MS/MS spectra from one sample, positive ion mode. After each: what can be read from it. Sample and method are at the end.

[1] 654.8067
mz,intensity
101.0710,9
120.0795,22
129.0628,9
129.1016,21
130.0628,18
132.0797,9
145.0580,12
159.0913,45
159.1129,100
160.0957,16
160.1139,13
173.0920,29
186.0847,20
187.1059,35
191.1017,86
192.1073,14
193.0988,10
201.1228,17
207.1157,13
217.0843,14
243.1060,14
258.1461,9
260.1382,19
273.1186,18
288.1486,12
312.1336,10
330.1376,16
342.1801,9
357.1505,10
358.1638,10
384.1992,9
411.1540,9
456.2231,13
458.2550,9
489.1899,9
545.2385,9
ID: Small ions: 159.0913 C10H11N2+, 132.0797 C9H10N+, 101.0710 C4H9N2O+. No formula scored well. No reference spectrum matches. It comes off at 228 s.

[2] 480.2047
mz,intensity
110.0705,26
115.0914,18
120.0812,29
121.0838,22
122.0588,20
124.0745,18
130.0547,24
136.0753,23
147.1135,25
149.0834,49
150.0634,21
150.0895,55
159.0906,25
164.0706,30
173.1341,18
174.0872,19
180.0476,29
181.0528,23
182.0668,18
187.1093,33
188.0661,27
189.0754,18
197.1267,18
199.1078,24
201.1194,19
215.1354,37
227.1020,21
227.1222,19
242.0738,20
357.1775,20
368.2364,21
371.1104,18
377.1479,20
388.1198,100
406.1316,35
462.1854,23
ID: Small ions: 159.0906 C10H11N2+, 120.0812 C8H10N+, 110.0705 C5H8N3+. No formula scored well. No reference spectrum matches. It comes off at 230 s.

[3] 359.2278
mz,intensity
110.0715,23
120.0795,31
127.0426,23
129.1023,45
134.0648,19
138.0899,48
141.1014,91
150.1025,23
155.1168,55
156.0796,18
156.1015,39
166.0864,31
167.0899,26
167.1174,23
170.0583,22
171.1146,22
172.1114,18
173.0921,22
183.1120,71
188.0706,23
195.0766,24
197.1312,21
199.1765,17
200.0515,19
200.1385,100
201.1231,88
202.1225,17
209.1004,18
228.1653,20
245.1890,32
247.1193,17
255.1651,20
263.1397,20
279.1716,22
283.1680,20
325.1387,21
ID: [M+H]+ of C16H30N4O5; a weak lead is Asn-Ile-Leu, CCC(C)C(NC(=O)C(N)CC(N)=O)C(=O)NC(CC(C)C)C(=O)O or something close to it. This scan alone may not settle the call. It comes off at 211 s.
Peak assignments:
263.1397 = C14H19N2O3+ (C2H12N2O2 lost)
255.1651 = C8H23N4O5+
247.1193 = C14H17NO3+•
245.1890 = C15H23N3+•
202.1225 = C13H16NO+
201.1231 = C9H17N2O3+
200.1385 = C9H18N3O2+
195.0766 = C9H11N2O3+
188.0706 = C11H10NO2+
183.1120 = C9H15N2O2+
173.0921 = C7H13N2O3+
172.1114 = C12H14N+
170.0583 = C9H6N4+•
167.1174 = C9H15N2O+
167.0899 = C6H15O5+
166.0864 = C9H12NO2+
156.1015 = C8H14NO2+
156.0796 = C11H10N+
155.1168 = C8H15N2O+
150.1025 = C8H12N3+
141.1014 = C7H13N2O+
129.1023 = C6H13N2O+
120.0795 = C8H10N+
110.0715 = C5H8N3+

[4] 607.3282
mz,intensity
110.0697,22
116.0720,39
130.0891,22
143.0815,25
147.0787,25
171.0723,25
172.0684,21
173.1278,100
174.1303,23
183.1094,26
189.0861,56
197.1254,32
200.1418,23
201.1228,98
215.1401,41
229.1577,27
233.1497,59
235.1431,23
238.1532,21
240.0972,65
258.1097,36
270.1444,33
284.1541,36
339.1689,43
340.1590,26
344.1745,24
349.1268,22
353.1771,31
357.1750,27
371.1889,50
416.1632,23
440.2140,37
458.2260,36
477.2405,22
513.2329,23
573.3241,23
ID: Likely formula C25H46N6O11 ([M+H]+, ion C25H47N6O11+). This scan alone may not settle the call. It comes off at 209 s.
Peak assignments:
513.2329 = C23H35N3O10+•
477.2405 = C21H37N2O10+
344.1745 = C10H26N5O8+
284.1541 = C8H22N5O6+
270.1444 = C12H20N3O4+
240.0972 = C10H14N3O4+
238.1532 = C12H20N3O2+
235.1431 = C13H19N2O2+
229.1577 = C16H21O+
215.1401 = C13H17N3+•
201.1228 = C9H17N2O3+
200.1418 = C14H18N+
197.1254 = C8H15N5O+•
189.0861 = C7H13N2O4+
173.1278 = C8H17N2O2+
147.0787 = C8H9N3+•
143.0815 = C6H11N2O2+

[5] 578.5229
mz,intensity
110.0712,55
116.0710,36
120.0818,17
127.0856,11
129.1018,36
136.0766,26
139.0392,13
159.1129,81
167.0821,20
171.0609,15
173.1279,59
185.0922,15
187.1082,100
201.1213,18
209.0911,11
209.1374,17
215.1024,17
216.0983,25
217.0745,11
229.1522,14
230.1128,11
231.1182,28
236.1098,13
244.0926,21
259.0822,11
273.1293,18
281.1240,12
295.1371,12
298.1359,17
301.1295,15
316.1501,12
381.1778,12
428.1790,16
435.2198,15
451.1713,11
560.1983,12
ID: Small ions: 139.0392 C7H7O3+, 116.0710 C5H10NO2+. No formula scored well. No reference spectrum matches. It comes off at 221 s.

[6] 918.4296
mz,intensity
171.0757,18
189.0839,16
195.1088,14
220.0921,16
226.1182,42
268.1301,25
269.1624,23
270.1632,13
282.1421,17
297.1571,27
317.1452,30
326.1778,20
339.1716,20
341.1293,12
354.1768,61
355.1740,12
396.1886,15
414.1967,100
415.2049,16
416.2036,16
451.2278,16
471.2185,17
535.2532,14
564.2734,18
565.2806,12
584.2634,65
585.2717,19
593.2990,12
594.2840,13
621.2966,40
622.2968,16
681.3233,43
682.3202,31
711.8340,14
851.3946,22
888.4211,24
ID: Losses from the precursor: CH2O to 888.4211. Small ions: 171.0757 C7H11N2O3+. No formula scored well. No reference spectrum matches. It comes off at 190 s.

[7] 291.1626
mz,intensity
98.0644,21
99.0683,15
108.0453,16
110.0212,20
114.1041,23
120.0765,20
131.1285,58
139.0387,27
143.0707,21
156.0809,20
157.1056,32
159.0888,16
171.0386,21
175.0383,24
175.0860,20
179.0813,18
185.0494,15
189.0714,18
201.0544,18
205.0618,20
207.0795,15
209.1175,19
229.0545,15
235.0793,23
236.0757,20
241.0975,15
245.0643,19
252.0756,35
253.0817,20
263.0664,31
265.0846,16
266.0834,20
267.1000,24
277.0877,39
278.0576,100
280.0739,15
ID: Small ions: 156.0809 C11H10N+, 143.0707 C7H11O3+, 131.1285 C5H15N4+. No formula scored well. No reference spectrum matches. It comes off at 218 s.

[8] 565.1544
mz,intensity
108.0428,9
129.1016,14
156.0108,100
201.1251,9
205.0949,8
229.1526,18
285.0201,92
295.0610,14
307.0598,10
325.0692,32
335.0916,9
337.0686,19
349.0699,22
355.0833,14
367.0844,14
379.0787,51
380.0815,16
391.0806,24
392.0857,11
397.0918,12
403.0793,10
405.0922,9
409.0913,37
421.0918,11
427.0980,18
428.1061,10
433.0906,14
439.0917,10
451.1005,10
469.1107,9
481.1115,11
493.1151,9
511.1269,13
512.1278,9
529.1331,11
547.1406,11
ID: Losses from the precursor: H2O to 547.1406, 2 H2O to 529.1331. No formula scored well. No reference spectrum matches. It comes off at 214 s.

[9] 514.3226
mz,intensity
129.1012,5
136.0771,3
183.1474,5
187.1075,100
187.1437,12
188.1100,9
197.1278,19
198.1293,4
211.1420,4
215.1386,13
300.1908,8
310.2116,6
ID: Likely formula C24H43N5O7 ([M+H]+, ion C24H44N5O7+). It comes off at 233 s.
Peak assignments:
310.2116 = C16H28N3O3+
300.1908 = C14H26N3O4+
215.1386 = C10H19N2O3+
197.1278 = C10H17N2O2+
187.1437 = C9H19N2O2+
187.1075 = C8H15N2O3+
129.1012 = C6H13N2O+

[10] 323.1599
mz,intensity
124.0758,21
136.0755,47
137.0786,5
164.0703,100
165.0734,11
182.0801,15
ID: Best ion formula, uncertain: C16H23N2O5+. It comes off at 224 s.
Peak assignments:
182.0801 = C9H12NO3+
164.0703 = C9H10NO2+
136.0755 = C8H10NO+
124.0758 = C7H10NO+

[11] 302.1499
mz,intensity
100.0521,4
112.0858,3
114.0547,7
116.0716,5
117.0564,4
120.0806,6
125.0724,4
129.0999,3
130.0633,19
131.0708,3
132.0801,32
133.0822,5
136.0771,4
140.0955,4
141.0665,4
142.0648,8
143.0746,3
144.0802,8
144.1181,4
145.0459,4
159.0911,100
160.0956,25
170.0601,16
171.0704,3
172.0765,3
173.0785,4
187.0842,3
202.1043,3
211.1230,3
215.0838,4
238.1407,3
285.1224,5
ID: Likely trp-pro, NC(Cc1c[nH]c2ccccc12)C(=O)N1CCCC1C(=O)O or a close isomer (C16H19N3O3, [M+H]+). Likely class: Carboxylic acids and derivatives. It comes off at 194 s.
Ranked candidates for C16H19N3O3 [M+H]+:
trp-pro, NC(Cc1c[nH]c2ccccc12)C(=O)N1CCCC1C(=O)O (0.81)
other (0.19)
Peak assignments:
285.1224 = C16H17N2O3+ (NH3 lost)
170.0601 = C11H8NO+
159.0911 = C10H11N2+
144.0802 = C10H10N+
142.0648 = C10H8N+
132.0801 = C9H10N+
120.0806 = C8H10N+
114.0547 = C5H8NO2+

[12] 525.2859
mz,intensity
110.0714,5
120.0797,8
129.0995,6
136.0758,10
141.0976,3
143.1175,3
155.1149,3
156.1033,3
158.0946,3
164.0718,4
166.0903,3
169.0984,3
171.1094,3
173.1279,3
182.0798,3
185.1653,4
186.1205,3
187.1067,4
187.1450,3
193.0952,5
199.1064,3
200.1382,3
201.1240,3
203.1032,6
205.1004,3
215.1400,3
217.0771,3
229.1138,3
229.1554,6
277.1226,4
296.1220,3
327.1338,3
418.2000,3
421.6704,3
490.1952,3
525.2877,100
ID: Small ions: 136.0758 C8H10NO+, 120.0797 C8H10N+. No formula scored well. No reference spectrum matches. It comes off at 227 s.

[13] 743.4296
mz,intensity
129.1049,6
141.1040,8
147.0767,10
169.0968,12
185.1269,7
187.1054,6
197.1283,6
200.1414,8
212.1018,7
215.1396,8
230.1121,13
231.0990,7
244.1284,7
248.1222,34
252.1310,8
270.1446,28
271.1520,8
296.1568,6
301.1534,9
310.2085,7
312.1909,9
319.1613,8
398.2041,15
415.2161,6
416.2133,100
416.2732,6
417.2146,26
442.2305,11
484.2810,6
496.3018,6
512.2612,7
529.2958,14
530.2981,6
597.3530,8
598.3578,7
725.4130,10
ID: Likely formula C33H58N8O11 ([M+H]+, ion C33H59N8O11+). It comes off at 220 s.
Peak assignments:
725.4130 = C33H57N8O10+ (H2O lost)
597.3530 = C23H49N8O10+
512.2612 = C24H38N3O9+
442.2305 = C19H32N5O7+
310.2085 = C11H28N5O5+
301.1534 = C17H21N2O3+
248.1222 = C9H18N3O5+
231.0990 = C10H11N6O+
230.1121 = C9H16N3O4+
215.1396 = C10H19N2O3+
212.1018 = C9H14N3O3+
200.1414 = C14H18N+
197.1283 = C10H17N2O2+
185.1269 = C9H17N2O2+
169.0968 = C8H13N2O2+
147.0767 = C5H11N2O3+

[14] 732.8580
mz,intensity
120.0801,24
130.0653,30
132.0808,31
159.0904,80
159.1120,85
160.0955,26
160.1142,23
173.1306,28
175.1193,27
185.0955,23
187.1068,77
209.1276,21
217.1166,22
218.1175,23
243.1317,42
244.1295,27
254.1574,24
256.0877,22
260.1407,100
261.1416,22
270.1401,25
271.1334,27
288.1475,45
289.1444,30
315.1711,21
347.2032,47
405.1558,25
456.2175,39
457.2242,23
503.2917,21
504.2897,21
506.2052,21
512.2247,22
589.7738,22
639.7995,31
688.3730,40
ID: Small ions: 159.0904 C10H11N2+, 132.0808 C9H10N+, 130.0653 C9H8N+, 120.0801 C8H10N+. No formula scored well. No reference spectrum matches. It comes off at 209 s.

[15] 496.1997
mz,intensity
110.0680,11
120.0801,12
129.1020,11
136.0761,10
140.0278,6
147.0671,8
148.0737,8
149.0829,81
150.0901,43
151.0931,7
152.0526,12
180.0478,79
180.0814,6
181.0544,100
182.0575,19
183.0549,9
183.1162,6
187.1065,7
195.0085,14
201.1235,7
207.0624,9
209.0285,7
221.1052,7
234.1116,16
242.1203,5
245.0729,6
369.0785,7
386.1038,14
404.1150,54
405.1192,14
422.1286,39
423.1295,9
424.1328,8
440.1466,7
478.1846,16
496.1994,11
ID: Small ions: 136.0761 C8H10NO+, 120.0801 C8H10N+. No formula scored well. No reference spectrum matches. It comes off at 198 s.

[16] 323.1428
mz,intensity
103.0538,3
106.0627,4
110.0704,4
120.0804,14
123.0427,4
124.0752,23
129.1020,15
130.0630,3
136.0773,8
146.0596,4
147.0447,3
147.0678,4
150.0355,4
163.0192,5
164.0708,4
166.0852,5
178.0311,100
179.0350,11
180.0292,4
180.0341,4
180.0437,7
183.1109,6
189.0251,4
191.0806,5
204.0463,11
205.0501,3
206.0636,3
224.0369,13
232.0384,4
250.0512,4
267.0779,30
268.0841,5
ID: Likely formula C16H22N2O3S ([M+H]+, ion C16H23N2O3S+). It comes off at 191 s.
Peak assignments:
267.0779 = C12H15N2O3S+ (C4H8 lost)
250.0512 = C12H12NO3S+ (C4H11N lost)
224.0369 = C10H10NO3S+ (C6H13N lost)
204.0463 = C11H10NOS+
191.0806 = C10H11N2O2+
178.0311 = C9H8NOS+
166.0852 = C9H12NO2+
129.1020 = C6H13N2O+
124.0752 = C7H10NO+
120.0804 = C8H10N+

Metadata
Listed for the study as a whole: Homo sapiens, Rattus norvegicus
Instrument: maXis
Preparation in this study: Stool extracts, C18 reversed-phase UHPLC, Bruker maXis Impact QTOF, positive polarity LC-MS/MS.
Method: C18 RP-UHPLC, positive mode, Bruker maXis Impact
Material: stool
Study: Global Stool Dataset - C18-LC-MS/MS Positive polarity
Keywords: Stool
